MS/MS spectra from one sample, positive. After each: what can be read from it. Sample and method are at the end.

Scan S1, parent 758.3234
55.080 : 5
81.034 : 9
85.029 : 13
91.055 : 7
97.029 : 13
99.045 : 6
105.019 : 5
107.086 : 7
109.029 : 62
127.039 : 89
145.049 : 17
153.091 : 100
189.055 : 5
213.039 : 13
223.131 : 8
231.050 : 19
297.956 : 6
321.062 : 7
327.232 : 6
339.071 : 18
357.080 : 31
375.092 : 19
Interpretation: Ion formula probably C35H52NO17+. Estimated probability 0.79. RT = 5.3 min.
Peak assignments: 81.034: C5H5O+ | 85.029: C4H5O2+ | 91.055: C7H7+ | 97.029: C5H5O2+ | 99.045: C5H7O2+ | 105.019: C3H5O4+ | 107.086: C8H11+ | 109.029: C6H5O2+ | 127.039: C6H7O3+ | 145.049: C6H9O4+ | 153.091: C9H13O2+ | 189.055: C11H9O3+ | 321.062: C15H13O8+ | 327.232: C22H31O2+ | 375.092: C25H13NO3+•

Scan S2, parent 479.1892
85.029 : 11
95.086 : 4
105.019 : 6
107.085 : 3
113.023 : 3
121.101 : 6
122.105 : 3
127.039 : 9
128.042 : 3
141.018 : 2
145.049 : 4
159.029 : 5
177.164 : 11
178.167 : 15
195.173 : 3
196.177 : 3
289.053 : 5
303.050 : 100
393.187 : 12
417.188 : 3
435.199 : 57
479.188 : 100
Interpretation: By mass alone: 121.101 C9H13+, 105.019 C3H5O4+, 85.029 C4H5O2+. RT = 5.0 min

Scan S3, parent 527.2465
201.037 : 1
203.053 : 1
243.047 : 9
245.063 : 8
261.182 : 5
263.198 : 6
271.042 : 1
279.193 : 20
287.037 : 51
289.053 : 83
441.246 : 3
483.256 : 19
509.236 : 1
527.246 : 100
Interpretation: Likely formula C24H40O11 ([M+Na]+, ion C24H40NaO11+). RT = 5.1 min

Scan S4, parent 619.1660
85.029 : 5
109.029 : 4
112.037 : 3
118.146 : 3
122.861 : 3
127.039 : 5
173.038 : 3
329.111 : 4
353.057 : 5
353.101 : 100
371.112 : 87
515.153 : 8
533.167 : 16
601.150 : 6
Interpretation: Composition C29H31O15+; not identified further. Estimated probability 0.95. RT = 5.5 min.
Peak assignments: 85.029: C4H5O2+ | 127.039: C6H7O3+ | 353.057: C8H17O15+ | 371.112: C20H19O7+ | 533.167: C26H29O12+

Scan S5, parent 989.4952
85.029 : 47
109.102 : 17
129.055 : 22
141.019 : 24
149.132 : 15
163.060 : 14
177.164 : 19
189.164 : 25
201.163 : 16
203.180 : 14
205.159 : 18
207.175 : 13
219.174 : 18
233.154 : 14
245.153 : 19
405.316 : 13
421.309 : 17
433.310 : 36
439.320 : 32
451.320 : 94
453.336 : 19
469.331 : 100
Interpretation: Likely formula C48H76O21 ([M+H]+, ion C48H77O21+). Likely class: Prenol lipids. Estimated probability 0.97. RT = 5.0 min.
Peak assignments: 85.029: C4H5O2+ | 109.102: C8H13+ | 129.055: C6H9O3+ | 141.019: C6H5O4+ | 163.060: C6H11O5+ | 177.164: C13H21+ | 189.164: C14H21+ | 203.180: C15H23+ | 205.159: C14H21O+ | 207.175: C14H23O+ | 219.174: C15H23O+ | 233.154: C15H21O2+ | 405.316: C29H41O+ | 433.310: C30H41O2+ | 453.336: C30H45O3+

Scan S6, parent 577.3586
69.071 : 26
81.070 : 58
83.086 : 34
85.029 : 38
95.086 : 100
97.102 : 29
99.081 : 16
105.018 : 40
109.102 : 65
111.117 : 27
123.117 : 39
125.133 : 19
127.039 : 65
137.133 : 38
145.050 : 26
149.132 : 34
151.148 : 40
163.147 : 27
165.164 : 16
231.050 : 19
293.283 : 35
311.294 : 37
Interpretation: By mass alone: 165.164 C12H21+, 151.148 C11H19+, 137.133 C10H17+, 125.133 C9H17+, 123.117 C9H15+, 111.117 C8H15+, 109.102 C8H13+, 105.018 C3H5O4+, 99.081 C6H11O+, 97.102 C7H13+, 95.086 C7H11+, 85.029 C4H5O2+, 83.086 C6H11+, 81.070 C6H9+, 69.071 C5H9+. RT = 5.4 min

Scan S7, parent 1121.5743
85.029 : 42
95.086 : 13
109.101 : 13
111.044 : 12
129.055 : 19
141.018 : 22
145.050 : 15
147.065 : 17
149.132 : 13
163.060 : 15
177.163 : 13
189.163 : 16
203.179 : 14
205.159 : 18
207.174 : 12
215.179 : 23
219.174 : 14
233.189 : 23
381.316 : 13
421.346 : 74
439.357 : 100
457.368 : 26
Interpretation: [M+H]+ of C54H88O24; a weak lead is CC1OC(OC2C(OC3C(OC4CCC5(C)C(CCC6(C)C5CC=C5C7CC(C)(C)C(O)C(OC8OC(CO)C(O)C(O)C8O)C7(C)CCC56C)C4(C)CO)OC(C(=O)O)C(O)C3O)OC(CO)C(O)C2O)C(O)C(O)C1O or something close to it. Likely class: Prenol lipids. Estimated probability 0.52. RT = 5.1 min.
Peak assignments: 85.029: C4H5O2+ | 95.086: C7H11+ | 109.101: C8H13+ | 111.044: C6H7O2+ | 129.055: C6H9O3+ | 141.018: C6H5O4+ | 145.050: C6H9O4+ | 147.065: C6H11O4+ | 149.132: C11H17+ | 163.060: C6H11O5+ | 205.159: C14H21O+ | 215.179: C16H23+ | 381.316: C27H41O+ | 439.357: C30H47O2+ | 457.368: C30H49O3+

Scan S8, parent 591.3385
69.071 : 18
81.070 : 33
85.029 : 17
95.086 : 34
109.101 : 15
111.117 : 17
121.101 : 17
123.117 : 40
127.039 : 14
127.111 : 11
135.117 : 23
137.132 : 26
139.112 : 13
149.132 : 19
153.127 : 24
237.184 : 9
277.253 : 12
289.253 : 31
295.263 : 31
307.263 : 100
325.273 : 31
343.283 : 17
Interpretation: By mass alone: 149.132 C11H17+, 137.132 C10H17+, 135.117 C10H15+, 123.117 C9H15+, 121.101 C9H13+, 111.117 C8H15+, 109.101 C8H13+, 95.086 C7H11+, 85.029 C4H5O2+, 81.070 C6H9+, 69.071 C5H9+. RT = 5.5 min

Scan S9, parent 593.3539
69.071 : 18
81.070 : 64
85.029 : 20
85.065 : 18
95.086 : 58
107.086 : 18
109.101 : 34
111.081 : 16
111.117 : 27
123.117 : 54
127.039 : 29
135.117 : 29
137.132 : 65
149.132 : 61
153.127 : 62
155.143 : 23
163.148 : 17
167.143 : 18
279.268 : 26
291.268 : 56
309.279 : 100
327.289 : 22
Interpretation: Ion formula probably C29H53O12+. Estimated probability 0.59. RT = 5.3 min.
Peak assignments: 69.071: C5H9+ | 81.070: C6H9+ | 85.029: C4H5O2+ | 85.065: C5H9O+ | 95.086: C7H11+ | 107.086: C8H11+ | 109.101: C8H13+ | 111.081: C7H11O+ | 111.117: C8H15+ | 123.117: C9H15+ | 127.039: C6H7O3+ | 135.117: C10H15+ | 137.132: C10H17+ | 149.132: C11H17+ | 153.127: C10H17O+ | 163.148: C12H19+ | 167.143: C11H19O+ | 279.268: C19H35O+ | 291.268: C20H35O+ | 309.279: C20H37O2+ | 327.289: C20H39O3+

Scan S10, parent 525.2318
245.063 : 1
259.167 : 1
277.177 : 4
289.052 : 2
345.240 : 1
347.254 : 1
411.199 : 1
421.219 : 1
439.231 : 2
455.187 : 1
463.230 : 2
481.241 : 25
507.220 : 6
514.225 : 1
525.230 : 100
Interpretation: Likely formula C24H38O11 ([M+Na]+, ion C24H38NaO11+). Estimated probability 0.90. RT = 5.4 min.
Peak assignments: 245.063: C8H14NaO7+ | 439.231: C21H36NaO8+ | 481.241: C23H38NaO9+ | 507.220: C24H36NaO10+ | 525.230: C24H38NaO11+ precursor

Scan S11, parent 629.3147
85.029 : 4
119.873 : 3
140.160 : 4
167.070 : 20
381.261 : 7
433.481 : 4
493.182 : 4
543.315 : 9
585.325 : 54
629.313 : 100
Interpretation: Mass differences fit C3H2O3 to 543.315. By mass alone: 85.029 C4H5O2+. RT = 5.5 min

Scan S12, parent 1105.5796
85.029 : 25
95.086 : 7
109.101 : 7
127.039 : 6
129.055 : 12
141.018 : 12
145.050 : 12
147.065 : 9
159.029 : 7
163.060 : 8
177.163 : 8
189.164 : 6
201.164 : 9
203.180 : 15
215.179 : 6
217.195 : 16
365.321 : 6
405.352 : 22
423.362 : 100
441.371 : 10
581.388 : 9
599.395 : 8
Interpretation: Likely formula C54H88O23 ([M+H]+, ion C54H89O23+). Likely class: Prenol lipids. Estimated probability 0.97. RT = 5.2 min.
Chance of each structure for C54H88O23 [M+H]+: Primulic acid, CC1OC(OC2C(OC3CCC4(C)C(CCC5(C)C4CC=C4C6CC(C)(C)CCC6(CO)C(O)CC45C)C3(C)C)OC(C(=O)O)C(OC3OC(COC4OC(CO)C(O)C(O)C4O)C(O)C(O)C3O)C2O)C(O)C(O)C1O (0.26) | CC1OC(OC2C(OC3OC(CO)C(O)C(O)C3OC3OC(CO)C(O)C(O)C3O)OC(C(=O)OC3CCC4(C)C(CCC5(C)C4CC=C4C6CC(C)(C)CCC6(CO)C(O)CC45C)C3(C)C)C(O)C2O)C(O)C(O)C1O (0.06) | other (0.68)
Peak assignments: 85.029: C4H5O2+ | 95.086: C7H11+ | 109.101: C8H13+ | 127.039: C6H7O3+ | 129.055: C6H9O3+ | 141.018: C6H5O4+ | 145.050: C6H9O4+ | 147.065: C6H11O4+ | 159.029: C6H7O5+ | 163.060: C6H11O5+ | 189.164: C14H21+ | 201.164: C15H21+ | 203.180: C15H23+ | 365.321: C27H41+ | 405.352: C30H45+ | 423.362: C30H47O+

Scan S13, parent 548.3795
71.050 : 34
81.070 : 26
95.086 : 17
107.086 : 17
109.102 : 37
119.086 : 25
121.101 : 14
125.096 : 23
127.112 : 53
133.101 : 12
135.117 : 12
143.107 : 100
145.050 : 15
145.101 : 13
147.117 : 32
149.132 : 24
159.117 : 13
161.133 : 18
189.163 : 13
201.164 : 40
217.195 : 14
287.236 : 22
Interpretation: Ranked ion formulas (unconfirmed): C28H54NO9+, score 0.62. If C28H54NO9+: fragments: 217.195 C16H25+, 201.164 C15H21+, 161.133 C12H17+, 159.117 C12H15+, 149.132 C11H17+, 147.117 C11H15+, 145.101 C11H13+, 145.050 C6H9O4+, 143.107 C8H15O2+, 135.117 C10H15+, 133.101 C10H13+, 127.112 C8H15O+, 125.096 C8H13O+, 121.101 C9H13+, 119.086 C9H11+, 109.102 C8H13+, 107.086 C8H11+, 95.086 C7H11+, 81.070 C6H9+, 71.050 C4H7O+. RT = 5.1 min

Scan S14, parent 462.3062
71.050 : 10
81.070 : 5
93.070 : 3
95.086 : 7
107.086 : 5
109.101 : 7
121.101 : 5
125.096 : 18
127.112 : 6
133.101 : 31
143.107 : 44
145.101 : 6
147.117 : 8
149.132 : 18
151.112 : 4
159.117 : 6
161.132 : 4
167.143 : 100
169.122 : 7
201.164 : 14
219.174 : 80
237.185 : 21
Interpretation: Likely formula C23H40O8 ([M+NH4]+, ion C23H44NO8+). Estimated probability 0.81. RT = 5.1 min.
Peak assignments: 71.050: C4H7O+ | 81.070: C6H9+ | 95.086: C7H11+ | 107.086: C8H11+ | 109.101: C8H13+ | 121.101: C9H13+ | 125.096: C8H13O+ | 127.112: C8H15O+ | 133.101: C10H13+ | 143.107: C8H15O2+ | 145.101: C11H13+ | 147.117: C11H15+ | 149.132: C11H17+ | 159.117: C12H15+ | 161.132: C12H17+ | 167.143: C11H19O+ | 169.122: C10H17O2+ | 201.164: C15H21+ | 219.174: C15H23O+ | 237.185: C15H25O2+

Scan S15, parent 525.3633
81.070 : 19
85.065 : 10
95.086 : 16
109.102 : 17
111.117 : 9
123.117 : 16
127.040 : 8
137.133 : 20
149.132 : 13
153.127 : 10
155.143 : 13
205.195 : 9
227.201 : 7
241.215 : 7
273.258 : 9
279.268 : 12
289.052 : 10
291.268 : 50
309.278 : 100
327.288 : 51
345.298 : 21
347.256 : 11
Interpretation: By mass alone: 149.132 C11H17+, 137.133 C10H17+, 127.040 C6H7O3+, 123.117 C9H15+, 111.117 C8H15+, 109.102 C8H13+, 95.086 C7H11+, 85.065 C5H9O+, 81.070 C6H9+. RT = 5.2 min

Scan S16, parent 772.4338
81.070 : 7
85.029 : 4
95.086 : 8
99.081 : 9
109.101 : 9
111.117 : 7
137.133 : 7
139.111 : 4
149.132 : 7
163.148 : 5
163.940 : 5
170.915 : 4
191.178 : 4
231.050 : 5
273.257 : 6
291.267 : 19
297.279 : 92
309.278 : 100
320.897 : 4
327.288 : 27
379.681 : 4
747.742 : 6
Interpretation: By mass alone: 149.132 C11H17+, 137.133 C10H17+, 111.117 C8H15+, 109.101 C8H13+, 95.086 C7H11+, 81.070 C6H9+. RT = 5.4 min

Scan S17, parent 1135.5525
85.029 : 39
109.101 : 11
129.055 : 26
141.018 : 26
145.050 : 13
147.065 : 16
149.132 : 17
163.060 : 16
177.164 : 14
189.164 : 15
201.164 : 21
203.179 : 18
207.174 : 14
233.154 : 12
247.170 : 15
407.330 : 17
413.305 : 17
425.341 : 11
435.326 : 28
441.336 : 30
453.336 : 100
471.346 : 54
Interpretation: [M+H]+ of C54H86O25; a weak lead is CC1OC(OC2C(O)C(CO)OC(OC3C(O)C(OC4C(O)CC5(C)C(CCC6(C)C5CC=C5C7CC(C)(C)CCC7(C(=O)OC7OC(CO)C(O)C(O)C7O)CCC56C)C4(C)CO)OC(C(=O)O)C3O)C2O)C(O)C(O)C1O or something close to it. Estimated probability 0.52. RT = 5.1 min.
Peak assignments: 85.029: C4H5O2+ | 109.101: C8H13+ | 129.055: C6H9O3+ | 141.018: C6H5O4+ | 145.050: C6H9O4+ | 147.065: C6H11O4+ | 149.132: C11H17+ | 163.060: C6H11O5+ | 177.164: C13H21+ | 203.179: C15H23+ | 207.174: C14H23O+ | 233.154: C15H21O2+ | 247.170: C16H23O2+ | 413.305: C27H41O3+ | 425.341: C29H45O2+ | 435.326: C30H43O2+ | 441.336: C29H45O3+ | 453.336: C30H45O3+

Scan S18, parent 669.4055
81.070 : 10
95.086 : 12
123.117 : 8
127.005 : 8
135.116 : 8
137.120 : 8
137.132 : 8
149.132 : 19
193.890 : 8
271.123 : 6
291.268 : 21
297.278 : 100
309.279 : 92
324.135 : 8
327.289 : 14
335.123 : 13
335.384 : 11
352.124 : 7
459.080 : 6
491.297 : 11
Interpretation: Ion formula probably C32H61O14+. A better scan would help confirm this. RT = 5.2 min

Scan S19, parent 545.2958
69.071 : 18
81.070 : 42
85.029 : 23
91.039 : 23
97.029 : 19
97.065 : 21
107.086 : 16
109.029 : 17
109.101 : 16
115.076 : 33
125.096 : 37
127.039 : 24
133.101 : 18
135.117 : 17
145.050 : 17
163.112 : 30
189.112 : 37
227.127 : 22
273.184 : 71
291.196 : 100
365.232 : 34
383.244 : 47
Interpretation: Ion formula probably C27H45O11+. Estimated probability 0.69. RT = 5.4 min.
Peak assignments: 69.071: C5H9+ | 81.070: C6H9+ | 85.029: C4H5O2+ | 91.039: C3H7O3+ | 97.029: C5H5O2+ | 97.065: C6H9O+ | 107.086: C8H11+ | 109.029: C6H5O2+ | 109.101: C8H13+ | 115.076: C6H11O2+ | 125.096: C8H13O+ | 127.039: C6H7O3+ | 133.101: C10H13+ | 135.117: C10H15+ | 145.050: C6H9O4+ | 163.112: C11H15O+ | 189.112: C9H17O4+ | 291.196: C18H27O3+ | 383.244: C21H35O6+

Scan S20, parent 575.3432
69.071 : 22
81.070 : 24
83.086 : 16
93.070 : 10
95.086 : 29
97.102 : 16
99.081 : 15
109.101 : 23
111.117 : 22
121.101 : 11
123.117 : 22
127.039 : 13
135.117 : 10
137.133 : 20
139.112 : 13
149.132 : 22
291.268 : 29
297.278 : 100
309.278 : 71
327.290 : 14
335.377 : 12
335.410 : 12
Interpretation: Likely formula C29H50O11 ([M+H]+, ion C29H51O11+). Likely class: Prenol lipids. Estimated probability 0.83. RT = 5.4 min.
Peak assignments: 69.071: C5H9+ | 81.070: C6H9+ | 83.086: C6H11+ | 93.070: C7H9+ | 95.086: C7H11+ | 97.102: C7H13+ | 99.081: C6H11O+ | 109.101: C8H13+ | 111.117: C8H15+ | 121.101: C9H13+ | 123.117: C9H15+ | 127.039: C6H7O3+ | 135.117: C10H15+ | 137.133: C10H17+ | 139.112: C9H15O+ | 149.132: C11H17+ | 291.268: C20H35O+ | 327.290: C20H39O3+

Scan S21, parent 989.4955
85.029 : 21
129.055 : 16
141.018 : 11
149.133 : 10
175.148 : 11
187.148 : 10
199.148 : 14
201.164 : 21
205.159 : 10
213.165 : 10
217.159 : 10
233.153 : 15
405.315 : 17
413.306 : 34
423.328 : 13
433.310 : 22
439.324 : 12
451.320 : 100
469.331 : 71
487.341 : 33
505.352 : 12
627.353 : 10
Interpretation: Composition C48H77O21+; not identified further. Likely class: Prenol lipids. Estimated probability 0.99. RT = 5.4 min.
Peak assignments: 85.029: C4H5O2+ | 129.055: C6H9O3+ | 141.018: C6H5O4+ | 149.133: C11H17+ | 187.148: C14H19+ | 199.148: C15H19+ | 201.164: C15H21+ | 205.159: C14H21O+ | 213.165: C16H21+ | 217.159: C15H21O+ | 233.153: C15H21O2+ | 405.315: C29H41O+ | 413.306: C27H41O3+ | 423.328: C29H43O2+ | 439.324: C29H43O3+ | 469.331: C30H45O4+ | 505.352: C30H49O6+ | 627.353: C36H51O9+

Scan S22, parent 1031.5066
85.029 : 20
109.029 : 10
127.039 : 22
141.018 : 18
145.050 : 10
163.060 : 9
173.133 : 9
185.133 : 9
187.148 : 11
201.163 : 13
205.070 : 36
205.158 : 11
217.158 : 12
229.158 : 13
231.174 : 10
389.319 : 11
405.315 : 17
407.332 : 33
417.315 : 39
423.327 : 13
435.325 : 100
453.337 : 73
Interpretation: Likely formula C50H78O22 ([M+H]+, ion C50H79O22+). Estimated probability 0.81. RT = 5.0 min.
Peak assignments: 85.029: C4H5O2+ | 109.029: C6H5O2+ | 127.039: C6H7O3+ | 141.018: C6H5O4+ | 145.050: C6H9O4+ | 173.133: C13H17+ | 185.133: C14H17+ | 187.148: C14H19+ | 407.332: C29H43O+ | 417.315: C30H41O+ | 423.327: C29H43O2+ | 435.325: C30H43O2+ | 453.337: C30H45O3+

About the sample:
Species named by the depositors: Viridiplantae
Mass spectrometer: Orbitrap Fusion
Setting: botanical garden, adult live plants
Material: leaf
Data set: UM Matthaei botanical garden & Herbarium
